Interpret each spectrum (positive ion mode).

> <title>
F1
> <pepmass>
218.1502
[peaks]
70.0652 : 41 (C4H8N+)
71.0491 : 15 (C4H7O+)
83.0730 : 15
84.0809 : 42 (C5H10N+)
87.0918 : 27 (C4H11N2+)
99.1045 : 100
113.0599 : 14 (C6H9O2+)
126.1152 : 26
156.1132 : 18 (C7H14N3O+ loss of C2H6O2)
218.1498 : 14 (C9H20N3O3+ (precursor))
$$$$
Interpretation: Tentative composition C9H20N3O3+. Confidence 0.55. Elutes at 108 s.

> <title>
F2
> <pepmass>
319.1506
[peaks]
70.0652 : 12 (C4H8N+)
98.0969 : 7 (C6H12N+)
126.0914 : 13 (C7H12NO+)
128.1071 : 100 (C7H14NO+)
154.1227 : 17 (C9H16NO+)
184.1331 : 29 (C10H18NO2+)
214.1073 : 14 (C10H16NO4+)
228.1232 : 10 (C11H18NO4+ loss of C2H5NO3)
243.1468 : 9
319.1499 : 9 (C13H23N2O7+ (precursor))
$$$$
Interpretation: Tentative composition C13H23N2O7+. Confidence 0.51. Elutes at 129 s.

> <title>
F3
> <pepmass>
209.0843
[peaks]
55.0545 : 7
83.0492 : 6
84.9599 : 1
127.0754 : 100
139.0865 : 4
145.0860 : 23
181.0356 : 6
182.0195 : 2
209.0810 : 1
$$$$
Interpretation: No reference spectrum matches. Ranked ion formulas (unconfirmed): C8H17O4S+ (75% of fragment height). If right, neutral C8H16O4S, [M+H]+. If C8H17O4S+: peaks explained: 145.0860 C7H13O3+, 127.0754 C7H11O2+, 83.0492 C5H7O+, 55.0545 C4H7+. Elutes at 132 s.

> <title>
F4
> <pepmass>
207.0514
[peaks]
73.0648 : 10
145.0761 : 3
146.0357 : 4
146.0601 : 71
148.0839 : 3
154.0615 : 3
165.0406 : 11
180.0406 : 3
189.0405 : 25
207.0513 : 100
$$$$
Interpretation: Tentative composition C8H7N4O3+. May be an in-source fragment. Elutes at 133 s.

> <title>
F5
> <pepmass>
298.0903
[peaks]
83.0105 : 3 (C2H4NaO2+)
87.0441 : 5 (C4H7O2+)
113.0214 : 3 (C3H6NaO3+)
146.0731 : 5 (C10H10O+•)
147.9706 : 2
152.0567 : 18
166.0725 : 12
208.0579 : 7 (C8H11NNaO4+ loss of C3H6O3)
226.0689 : 23 (C8H13NNaO5+ loss of C3H4O2)
298.0900 : 100 (C11H17NNaO7+ (precursor))
$$$$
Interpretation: Ion C11H17NNaO7+, likely [M+Na]+ of C11H17NO7; structure open. Confidence 0.80. Elutes at 133 s.
Candidates for C11H17NO7 [M+Na]+, with the chance of each: 0.12 CC(O)=NC1C2OCC(O2)C(O)C1OC(C)C(=O)O; 0.10 CC(=O)NC1C2COC(O2)C(O)C1OC(C)C(=O)O; 0.05 C=CC(=O)OC(C(C=O)NC(C)=O)C(O)C(O)CO; 0.73 none of these

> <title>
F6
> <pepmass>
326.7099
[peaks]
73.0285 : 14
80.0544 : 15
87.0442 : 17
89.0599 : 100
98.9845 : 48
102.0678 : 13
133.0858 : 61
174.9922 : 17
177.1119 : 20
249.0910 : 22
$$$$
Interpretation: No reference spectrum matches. No confident formula. Fragments with one fitting formula: 89.0599 C4H9O2+, 87.0442 C4H7O2+, 73.0285 C3H5O2+. Commonly read as 89.0599 (polyethylene glycol unit), though other structures fit. Elutes at 223 s.

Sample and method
Study organism: Cyanobacteria
Mass spectrometer: Q Exactive
Study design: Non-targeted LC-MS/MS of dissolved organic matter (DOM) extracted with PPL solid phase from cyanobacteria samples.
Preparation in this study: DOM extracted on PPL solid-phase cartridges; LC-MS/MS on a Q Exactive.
Extract: PPL solid phase extraction
Material: dissolved organic matter PPL extract
Data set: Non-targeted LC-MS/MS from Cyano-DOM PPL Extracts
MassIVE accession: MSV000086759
